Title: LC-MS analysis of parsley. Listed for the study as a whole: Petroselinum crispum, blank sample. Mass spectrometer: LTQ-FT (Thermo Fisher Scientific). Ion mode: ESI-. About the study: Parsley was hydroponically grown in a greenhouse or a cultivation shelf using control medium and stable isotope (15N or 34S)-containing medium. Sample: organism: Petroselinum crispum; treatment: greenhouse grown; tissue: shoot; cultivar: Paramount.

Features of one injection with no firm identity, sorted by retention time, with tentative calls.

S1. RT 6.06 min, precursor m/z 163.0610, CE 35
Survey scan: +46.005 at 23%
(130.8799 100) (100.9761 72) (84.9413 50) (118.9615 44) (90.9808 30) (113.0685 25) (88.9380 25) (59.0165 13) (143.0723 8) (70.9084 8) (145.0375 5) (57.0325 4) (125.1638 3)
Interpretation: Ion formula probably C6H11O5-. Some main peaks are unassigned, so the spectrum may be mixed.

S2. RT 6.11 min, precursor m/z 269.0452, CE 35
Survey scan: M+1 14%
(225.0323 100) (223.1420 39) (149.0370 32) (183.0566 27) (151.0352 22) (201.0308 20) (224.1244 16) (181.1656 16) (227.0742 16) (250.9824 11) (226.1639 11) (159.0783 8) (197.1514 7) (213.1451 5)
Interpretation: Ion formula probably C15H9O5-. This scan alone may not settle the call. Some main peaks are unassigned, so the spectrum may be mixed.

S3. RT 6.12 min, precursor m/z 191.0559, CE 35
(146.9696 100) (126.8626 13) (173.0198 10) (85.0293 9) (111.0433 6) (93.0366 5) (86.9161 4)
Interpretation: Likely formula C7H12O6 ([M-H]-, ion C7H11O6-). Some main peaks are unassigned, so the spectrum may be mixed. The spectrum may be mixed.

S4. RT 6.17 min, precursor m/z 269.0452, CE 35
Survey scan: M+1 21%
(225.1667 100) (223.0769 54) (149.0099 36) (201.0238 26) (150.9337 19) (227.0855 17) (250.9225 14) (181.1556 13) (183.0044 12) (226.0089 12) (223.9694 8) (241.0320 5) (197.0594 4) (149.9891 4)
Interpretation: Ion formula probably C15H9O5-. This scan alone may not settle the call. Some main peaks are unassigned, so the spectrum may be mixed.

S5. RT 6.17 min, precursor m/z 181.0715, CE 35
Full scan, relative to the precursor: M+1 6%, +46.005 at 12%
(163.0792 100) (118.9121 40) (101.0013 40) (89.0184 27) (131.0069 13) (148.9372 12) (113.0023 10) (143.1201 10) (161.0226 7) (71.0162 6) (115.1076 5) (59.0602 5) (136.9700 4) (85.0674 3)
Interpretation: Ion formula probably C6H13O6-. Some main peaks are unassigned, so the spectrum may be mixed.

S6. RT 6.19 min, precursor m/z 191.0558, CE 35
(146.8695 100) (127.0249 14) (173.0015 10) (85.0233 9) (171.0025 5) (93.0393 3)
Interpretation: Ion formula probably C7H11O6-. This scan alone may not settle the call. Some main peaks are unassigned, so the spectrum may be mixed. The spectrum may be mixed.

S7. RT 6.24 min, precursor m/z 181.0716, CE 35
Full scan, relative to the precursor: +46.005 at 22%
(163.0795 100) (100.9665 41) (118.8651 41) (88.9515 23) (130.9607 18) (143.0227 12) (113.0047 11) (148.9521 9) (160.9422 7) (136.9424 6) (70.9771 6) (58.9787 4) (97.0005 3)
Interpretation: Ion formula probably C6H13O6-. This scan alone may not settle the call. Some main peaks are unassigned, so the spectrum may be mixed.

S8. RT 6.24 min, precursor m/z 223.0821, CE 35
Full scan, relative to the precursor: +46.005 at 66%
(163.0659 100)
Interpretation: Likely formula C8H16O7 ([M-H]-, ion C8H15O7-). Some main peaks are unassigned, so the spectrum may be mixed.

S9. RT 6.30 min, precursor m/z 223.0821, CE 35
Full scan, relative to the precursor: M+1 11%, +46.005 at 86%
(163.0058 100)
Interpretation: Ion formula probably C8H15O7-. This ion alone may not settle the call. Some main peaks are unassigned, so the spectrum may be mixed.

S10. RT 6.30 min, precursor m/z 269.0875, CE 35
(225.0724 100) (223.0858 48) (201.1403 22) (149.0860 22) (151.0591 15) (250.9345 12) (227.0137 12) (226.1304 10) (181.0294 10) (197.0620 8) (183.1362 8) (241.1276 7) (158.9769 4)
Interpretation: Ion formula probably C9H17O9-. This ion alone may not settle the call. Some main peaks are unassigned, so the spectrum may be mixed. The spectrum may be mixed.

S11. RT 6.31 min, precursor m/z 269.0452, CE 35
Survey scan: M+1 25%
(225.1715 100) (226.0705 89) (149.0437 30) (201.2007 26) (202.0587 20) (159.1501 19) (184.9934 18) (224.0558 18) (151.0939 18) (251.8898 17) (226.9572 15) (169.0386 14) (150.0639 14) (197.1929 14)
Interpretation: Ion formula probably C15H9O5-. This scan alone may not settle the call. Some main peaks are unassigned, so the spectrum may be mixed.

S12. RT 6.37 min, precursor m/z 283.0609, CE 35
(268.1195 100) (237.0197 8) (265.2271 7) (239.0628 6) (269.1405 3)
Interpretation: Ion formula probably C16H11O5-. Some main peaks are unassigned, so the spectrum may be mixed.

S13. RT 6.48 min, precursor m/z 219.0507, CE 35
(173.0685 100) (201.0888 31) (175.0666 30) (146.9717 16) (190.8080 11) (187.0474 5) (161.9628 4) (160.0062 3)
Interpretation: Ion formula probably C8H11O7-. This scan alone may not settle the call. Some main peaks are unassigned, so the spectrum may be mixed.

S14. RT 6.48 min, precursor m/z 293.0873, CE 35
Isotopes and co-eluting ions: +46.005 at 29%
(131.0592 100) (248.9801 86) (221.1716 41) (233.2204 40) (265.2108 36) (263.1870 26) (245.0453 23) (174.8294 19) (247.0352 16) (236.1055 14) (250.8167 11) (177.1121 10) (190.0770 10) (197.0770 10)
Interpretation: No confident formula. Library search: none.

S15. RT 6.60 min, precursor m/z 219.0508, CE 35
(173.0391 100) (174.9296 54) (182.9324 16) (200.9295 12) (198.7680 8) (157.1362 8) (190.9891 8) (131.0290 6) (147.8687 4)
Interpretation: Ion formula probably C8H11O7-. This scan alone may not settle the call. Some main peaks are unassigned, so the spectrum may be mixed. The spectrum may be mixed.

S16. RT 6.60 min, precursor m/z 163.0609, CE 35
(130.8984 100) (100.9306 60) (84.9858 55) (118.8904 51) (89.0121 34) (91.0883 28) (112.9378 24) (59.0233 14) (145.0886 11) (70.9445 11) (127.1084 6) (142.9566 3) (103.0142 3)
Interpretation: Ion formula probably C6H11O5-. Some main peaks are unassigned, so the spectrum may be mixed.

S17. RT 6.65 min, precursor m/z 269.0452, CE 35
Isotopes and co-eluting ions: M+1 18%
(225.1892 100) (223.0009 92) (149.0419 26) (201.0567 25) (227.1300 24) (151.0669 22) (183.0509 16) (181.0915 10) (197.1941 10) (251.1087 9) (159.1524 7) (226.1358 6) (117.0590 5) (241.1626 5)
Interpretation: Ion formula probably C15H9O5-. This scan alone may not settle the call. Some main peaks are unassigned, so the spectrum may be mixed.

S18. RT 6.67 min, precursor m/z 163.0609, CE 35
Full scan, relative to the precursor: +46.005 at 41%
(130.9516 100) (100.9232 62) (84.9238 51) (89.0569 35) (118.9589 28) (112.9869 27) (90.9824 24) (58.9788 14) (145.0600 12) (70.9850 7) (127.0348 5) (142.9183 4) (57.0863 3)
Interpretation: Ion formula probably C6H11O5-. Some main peaks are unassigned, so the spectrum may be mixed.

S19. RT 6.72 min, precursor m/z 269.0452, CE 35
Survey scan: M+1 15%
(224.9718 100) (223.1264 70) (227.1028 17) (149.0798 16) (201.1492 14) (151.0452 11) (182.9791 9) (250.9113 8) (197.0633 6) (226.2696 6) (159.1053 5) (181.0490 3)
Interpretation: Ion formula probably C15H9O5-. This scan alone may not settle the call. Some main peaks are unassigned, so the spectrum may be mixed.

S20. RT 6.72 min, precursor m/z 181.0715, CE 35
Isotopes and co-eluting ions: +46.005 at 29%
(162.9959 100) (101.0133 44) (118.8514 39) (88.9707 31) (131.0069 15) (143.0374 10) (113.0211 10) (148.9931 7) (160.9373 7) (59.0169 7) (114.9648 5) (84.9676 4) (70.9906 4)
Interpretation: Ion formula probably C6H13O6-. This scan alone may not settle the call. Some main peaks are unassigned, so the spectrum may be mixed.

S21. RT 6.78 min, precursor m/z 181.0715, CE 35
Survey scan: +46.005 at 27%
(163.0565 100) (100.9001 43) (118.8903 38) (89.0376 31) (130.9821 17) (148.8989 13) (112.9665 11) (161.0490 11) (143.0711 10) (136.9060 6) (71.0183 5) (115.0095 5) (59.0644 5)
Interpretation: Composition C6H13O6-; not identified further. Some main peaks are unassigned, so the spectrum may be mixed.

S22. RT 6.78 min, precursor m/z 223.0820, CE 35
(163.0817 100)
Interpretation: Ion formula probably C8H15O7-. This scan alone may not settle the call. The spectrum may be mixed.

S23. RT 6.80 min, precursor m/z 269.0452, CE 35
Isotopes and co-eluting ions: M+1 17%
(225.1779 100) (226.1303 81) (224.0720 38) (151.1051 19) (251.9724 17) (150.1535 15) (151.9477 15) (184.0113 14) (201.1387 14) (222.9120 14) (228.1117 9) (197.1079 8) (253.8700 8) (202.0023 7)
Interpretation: Ion formula probably C15H9O5-. Some main peaks are unassigned, so the spectrum may be mixed.

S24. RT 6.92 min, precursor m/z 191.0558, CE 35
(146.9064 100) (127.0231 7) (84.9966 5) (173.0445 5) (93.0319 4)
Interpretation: Ion formula probably C7H11O6-. This scan alone may not settle the call. Some main peaks are unassigned, so the spectrum may be mixed. The spectrum may be mixed.

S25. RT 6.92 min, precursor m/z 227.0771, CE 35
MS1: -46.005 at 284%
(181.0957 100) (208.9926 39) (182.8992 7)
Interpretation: Ion formula probably C7H15O8-. This scan alone may not settle the call. Some main peaks are unassigned, so the spectrum may be mixed.

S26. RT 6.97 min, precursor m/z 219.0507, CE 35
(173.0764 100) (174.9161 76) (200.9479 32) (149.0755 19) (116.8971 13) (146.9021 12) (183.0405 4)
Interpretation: Ion formula probably C8H11O7-. This scan alone may not settle the call. Some main peaks are unassigned, so the spectrum may be mixed.

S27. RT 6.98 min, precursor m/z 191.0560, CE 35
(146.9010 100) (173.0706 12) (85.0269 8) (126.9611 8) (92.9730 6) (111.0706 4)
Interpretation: Ion formula probably C7H11O6-. Some main peaks are unassigned, so the spectrum may be mixed. The spectrum may be mixed.

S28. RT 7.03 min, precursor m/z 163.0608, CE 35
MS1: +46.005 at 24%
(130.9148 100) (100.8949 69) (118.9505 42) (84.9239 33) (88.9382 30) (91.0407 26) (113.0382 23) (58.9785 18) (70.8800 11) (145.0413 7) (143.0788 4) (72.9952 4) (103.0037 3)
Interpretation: Ion formula probably C6H11O5-. Some main peaks are unassigned, so the spectrum may be mixed.

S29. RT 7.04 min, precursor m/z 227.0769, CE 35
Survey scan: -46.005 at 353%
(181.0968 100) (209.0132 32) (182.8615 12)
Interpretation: Ion formula probably C7H15O8-. This scan alone may not settle the call. Some main peaks are unassigned, so the spectrum may be mixed.
